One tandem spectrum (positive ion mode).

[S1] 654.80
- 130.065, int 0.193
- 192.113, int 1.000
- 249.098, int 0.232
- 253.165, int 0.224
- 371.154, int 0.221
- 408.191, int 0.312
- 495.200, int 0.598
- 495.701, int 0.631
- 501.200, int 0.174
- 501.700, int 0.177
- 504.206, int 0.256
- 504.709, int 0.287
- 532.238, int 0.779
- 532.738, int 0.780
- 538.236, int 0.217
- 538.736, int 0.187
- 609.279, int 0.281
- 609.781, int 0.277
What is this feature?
Small ions: 130.065 C9H8N+. tR 3.7 min.

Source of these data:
Acquired on: Q Exactive
Run details: method: Q Exactive; dose: 10 uM; run type: standard; material: mixture of 137 standard compounds
Study: 137 Standarts QE No Background
